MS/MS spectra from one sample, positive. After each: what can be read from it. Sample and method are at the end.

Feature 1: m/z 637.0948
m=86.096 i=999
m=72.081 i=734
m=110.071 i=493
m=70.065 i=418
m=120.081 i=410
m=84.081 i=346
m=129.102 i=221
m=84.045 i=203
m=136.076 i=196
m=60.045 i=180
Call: By mass alone: 136.076 C8H10NO+, 129.102 C6H13N2O+, 120.081 C8H10N+, 110.071 C5H8N3+, 86.096 C5H12N+, 84.081 C5H10N+, 84.045 C4H6NO+, 72.081 C4H10N+, 70.065 C4H8N+, 60.045 C2H6NO+. Possible markers: 136.076 (tyrosine immonium), 120.081 (phenylalanine immonium), 110.071 (histidine immonium). Ranked ion formulas (unconfirmed): C17H25N4O22+ 0.14. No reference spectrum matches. Eluted at 4.6 min.

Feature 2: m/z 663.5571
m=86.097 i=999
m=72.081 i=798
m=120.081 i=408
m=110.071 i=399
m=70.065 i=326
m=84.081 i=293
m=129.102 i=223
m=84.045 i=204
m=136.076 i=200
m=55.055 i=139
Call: By mass alone: 136.076 C8H10NO+, 129.102 C6H13N2O+, 120.081 C8H10N+, 110.071 C5H8N3+, 86.097 C5H12N+, 84.081 C5H10N+, 84.045 C4H6NO+, 72.081 C4H10N+, 70.065 C4H8N+, 55.055 C4H7+. Possible markers: 136.076 (tyrosine immonium), 120.081 (phenylalanine immonium), 110.071 (histidine immonium). No formula scored well. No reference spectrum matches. Eluted at 4.6 min.

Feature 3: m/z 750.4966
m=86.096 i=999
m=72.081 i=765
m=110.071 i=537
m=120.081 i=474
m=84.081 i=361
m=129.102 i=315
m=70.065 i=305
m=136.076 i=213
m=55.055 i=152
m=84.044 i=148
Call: By mass alone: 136.076 C8H10NO+, 129.102 C6H13N2O+, 120.081 C8H10N+, 110.071 C5H8N3+, 86.096 C5H12N+, 84.081 C5H10N+, 84.044 C4H6NO+, 72.081 C4H10N+, 70.065 C4H8N+, 55.055 C4H7+. Possible markers: 136.076 (tyrosine immonium), 120.081 (phenylalanine immonium), 110.071 (histidine immonium). No formula scored well. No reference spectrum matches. Eluted at 4.7 min.

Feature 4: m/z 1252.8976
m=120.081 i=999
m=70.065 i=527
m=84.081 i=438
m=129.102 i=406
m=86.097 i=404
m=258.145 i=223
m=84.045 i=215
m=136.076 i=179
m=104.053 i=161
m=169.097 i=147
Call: By mass alone: 169.097 C8H13N2O2+, 136.076 C8H10NO+, 129.102 C6H13N2O+, 120.081 C8H10N+, 86.097 C5H12N+, 84.081 C5H10N+, 84.045 C4H6NO+, 70.065 C4H8N+. Possible markers: 136.076 (tyrosine immonium), 120.081 (phenylalanine immonium), 86.097 (leucine or isoleucine immonium). No formula scored well. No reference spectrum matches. Eluted at 4.9 min.

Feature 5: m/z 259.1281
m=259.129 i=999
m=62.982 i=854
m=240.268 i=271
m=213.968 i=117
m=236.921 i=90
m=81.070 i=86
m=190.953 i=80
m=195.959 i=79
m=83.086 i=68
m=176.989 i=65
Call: By mass alone: 83.086 C6H11+, 81.070 C6H9+. No formula scored well. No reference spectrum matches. Eluted at 5.2 min.

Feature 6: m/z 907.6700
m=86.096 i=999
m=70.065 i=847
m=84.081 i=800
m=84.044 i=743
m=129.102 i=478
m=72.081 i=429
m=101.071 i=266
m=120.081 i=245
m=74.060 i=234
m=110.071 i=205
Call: By mass alone: 129.102 C6H13N2O+, 120.081 C8H10N+, 110.071 C5H8N3+, 101.071 C4H9N2O+, 86.096 C5H12N+, 84.081 C5H10N+, 84.044 C4H6NO+, 74.060 C3H8NO+, 72.081 C4H10N+, 70.065 C4H8N+. Possible markers: 120.081 (phenylalanine immonium), 110.071 (histidine immonium), 86.096 (leucine or isoleucine immonium). No formula scored well. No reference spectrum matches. Eluted at 5.3 min.

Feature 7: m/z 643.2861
m=283.019 i=999 (C6H13NaO9P+)
m=463.222 i=746 (C23H37NaO6P+)
m=643.286 i=514 (precursor)
m=265.008 i=489 (C6H11NaO8P+)
m=176.993 i=388 (C3H7NaO5P+)
m=203.053 i=226 (C6H12NaO6+)
m=91.054 i=188 (C7H7+)
m=401.267 i=173
m=67.055 i=138 (C5H7+)
m=81.070 i=136 (C6H9+)
Call: Tentatively the lipid LPI 20:4 (C29H49O12P, [M+Na]+). Eluted at 5.9 min.

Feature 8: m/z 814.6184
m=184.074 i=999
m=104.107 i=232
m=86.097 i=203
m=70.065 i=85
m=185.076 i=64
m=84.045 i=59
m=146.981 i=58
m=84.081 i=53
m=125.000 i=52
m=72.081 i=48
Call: By mass alone: 104.107 C5H14NO+, 86.097 C5H12N+, 84.081 C5H10N+, 84.045 C4H6NO+, 70.065 C4H8N+. Possible markers: 104.107 (choline). No formula scored well. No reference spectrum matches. Eluted at 6.0 min.

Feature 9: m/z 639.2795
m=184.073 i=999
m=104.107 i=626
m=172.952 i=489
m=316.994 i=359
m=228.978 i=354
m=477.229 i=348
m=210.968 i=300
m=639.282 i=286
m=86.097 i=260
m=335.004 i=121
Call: Mass differences fit C6H10O5 to 477.229. By mass alone: 104.107 C5H14NO+, 86.097 C5H12N+. Possible markers: 104.107 (choline). No formula scored well. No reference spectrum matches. Eluted at 6.8 min.

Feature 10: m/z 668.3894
m=485.323 i=999
m=86.097 i=747 (C5H12N+)
m=146.982 i=525 (C2H5NaO4P+)
m=609.319 i=491
m=184.074 i=291
m=104.107 i=160 (C5H14NO+)
m=486.330 i=118 (C24H50NNaO5P+)
m=610.312 i=86 (C29H50NNaO9P+ (C4H10 lost))
m=121.032 i=78
m=189.054 i=78 (C11H9O3+)
Call: Tentative composition C33H60NNaO9P+. Eluted at 7.0 min.

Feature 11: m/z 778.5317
m=184.073 i=999
m=86.097 i=176 (C5H12N+)
m=146.982 i=105 (C2H5NaO4P+)
m=125.000 i=43
m=595.472 i=33
m=185.077 i=33
Call: Tentative composition C42H78NNaO8P+. This scan alone may not settle the call. Eluted at 7.1 min.

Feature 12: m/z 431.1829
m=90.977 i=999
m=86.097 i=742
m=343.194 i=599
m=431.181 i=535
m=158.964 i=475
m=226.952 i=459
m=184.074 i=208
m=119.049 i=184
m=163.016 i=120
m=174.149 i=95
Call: By mass alone: 86.097 C5H12N+. No formula scored well. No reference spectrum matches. Eluted at 7.2 min.

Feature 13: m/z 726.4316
m=184.073 i=999
m=86.097 i=941 (C5H12N+)
m=146.982 i=667 (C2H5NaO4P+)
m=543.362 i=445 (C33H52O4P+)
m=667.359 i=140 (C33H57NaO10P+ (C3H9N lost))
m=542.491 i=117 (C34H65NNaO2+)
m=543.493 i=112
m=666.481 i=108
m=667.485 i=92
m=361.270 i=76 (C21H38NaO3+)
Call: Tentative composition C36H66NNaO10P+. Eluted at 7.3 min.

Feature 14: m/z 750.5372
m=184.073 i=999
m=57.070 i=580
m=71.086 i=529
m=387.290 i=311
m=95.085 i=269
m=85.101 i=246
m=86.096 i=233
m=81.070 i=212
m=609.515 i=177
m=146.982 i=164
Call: By mass alone: 95.085 C7H11+, 86.096 C5H12N+, 85.101 C6H13+, 81.070 C6H9+, 71.086 C5H11+, 57.070 C4H9+. No formula scored well. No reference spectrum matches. Eluted at 7.3 min.

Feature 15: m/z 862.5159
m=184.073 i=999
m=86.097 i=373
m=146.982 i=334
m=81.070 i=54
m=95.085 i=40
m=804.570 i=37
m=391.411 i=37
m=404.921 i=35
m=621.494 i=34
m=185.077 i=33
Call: By mass alone: 86.097 C5H12N+, 81.070 C6H9+. No formula scored well. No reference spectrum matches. Eluted at 7.6 min.

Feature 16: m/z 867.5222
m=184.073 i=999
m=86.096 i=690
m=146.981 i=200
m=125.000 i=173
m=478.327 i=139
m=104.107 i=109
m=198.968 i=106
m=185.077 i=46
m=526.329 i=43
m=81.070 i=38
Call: By mass alone: 104.107 C5H14NO+, 86.096 C5H12N+. No formula scored well. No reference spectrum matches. Eluted at 7.6 min.

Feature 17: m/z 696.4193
m=146.982 i=999 (C2H5NaO4P+)
m=86.097 i=826 (C5H12N+)
m=513.356 i=734
m=637.343 i=539
m=449.397 i=86 (C27H54NaO3+)
m=184.073 i=83
m=544.343 i=80
m=696.411 i=80
m=87.100 i=69
m=105.070 i=68 (C8H9+)
Call: Tentative composition C35H64NNaO9P+. Eluted at 7.7 min.

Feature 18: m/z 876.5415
m=184.073 i=999 (C5H15NO4P+)
m=86.097 i=737 (C5H12N+)
m=146.982 i=699
m=693.471 i=134
m=71.073 i=53
m=71.086 i=42 (C5H11+)
m=93.070 i=38
m=91.054 i=37
m=95.086 i=36
m=81.070 i=35
Call: Tentative composition C48H79NO11P+. This ion alone may not settle the call. Eluted at 7.9 min.

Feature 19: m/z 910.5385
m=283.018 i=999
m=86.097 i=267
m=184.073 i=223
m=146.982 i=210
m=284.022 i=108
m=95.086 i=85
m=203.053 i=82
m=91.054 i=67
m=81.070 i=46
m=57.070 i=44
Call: By mass alone: 95.086 C7H11+, 91.054 C7H7+, 86.097 C5H12N+. No formula scored well. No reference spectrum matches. Eluted at 7.9 min.

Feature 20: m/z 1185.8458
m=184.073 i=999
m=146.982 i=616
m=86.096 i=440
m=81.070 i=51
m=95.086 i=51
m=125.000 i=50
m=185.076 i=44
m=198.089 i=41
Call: By mass alone: 95.086 C7H11+, 86.096 C5H12N+, 81.070 C6H9+. No formula scored well. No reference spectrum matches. Eluted at 8.1 min.

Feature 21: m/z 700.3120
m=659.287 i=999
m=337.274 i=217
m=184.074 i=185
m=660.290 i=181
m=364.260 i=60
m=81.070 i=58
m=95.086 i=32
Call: By mass alone: 81.070 C6H9+. No formula scored well. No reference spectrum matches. Eluted at 8.1 min.

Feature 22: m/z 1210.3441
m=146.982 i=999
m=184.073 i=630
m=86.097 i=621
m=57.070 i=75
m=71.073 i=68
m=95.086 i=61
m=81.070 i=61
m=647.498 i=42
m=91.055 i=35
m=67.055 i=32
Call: By mass alone: 95.086 C7H11+, 86.097 C5H12N+, 81.070 C6H9+, 57.070 C4H9+. No formula scored well. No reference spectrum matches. Eluted at 8.1 min.

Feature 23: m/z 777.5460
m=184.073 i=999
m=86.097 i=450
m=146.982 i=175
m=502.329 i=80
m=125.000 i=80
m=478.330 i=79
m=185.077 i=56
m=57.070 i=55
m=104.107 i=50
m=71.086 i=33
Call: By mass alone: 104.107 C5H14NO+, 86.097 C5H12N+, 57.070 C4H9+. No formula scored well. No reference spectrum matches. Eluted at 8.2 min.

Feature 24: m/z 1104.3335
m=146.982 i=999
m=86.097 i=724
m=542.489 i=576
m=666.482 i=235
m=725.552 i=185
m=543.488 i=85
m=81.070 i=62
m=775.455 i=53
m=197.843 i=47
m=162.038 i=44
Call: By mass alone: 86.097 C5H12N+, 81.070 C6H9+. Possible markers: 86.097 (leucine or isoleucine immonium). No formula scored well. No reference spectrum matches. Eluted at 8.5 min.

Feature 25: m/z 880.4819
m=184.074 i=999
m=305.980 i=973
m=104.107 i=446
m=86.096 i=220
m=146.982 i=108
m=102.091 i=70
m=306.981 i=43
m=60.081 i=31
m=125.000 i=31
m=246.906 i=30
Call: By mass alone: 104.107 C5H14NO+, 102.091 C5H12NO+, 86.096 C5H12N+. Possible markers: 104.107 (choline). No formula scored well. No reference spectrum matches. Eluted at 8.7 min.

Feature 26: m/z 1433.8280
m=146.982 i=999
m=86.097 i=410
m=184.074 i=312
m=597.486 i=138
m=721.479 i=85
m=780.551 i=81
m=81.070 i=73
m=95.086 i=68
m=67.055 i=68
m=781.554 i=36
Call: By mass alone: 95.086 C7H11+, 86.097 C5H12N+, 81.070 C6H9+, 67.055 C5H7+. No formula scored well. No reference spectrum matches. Eluted at 8.7 min.
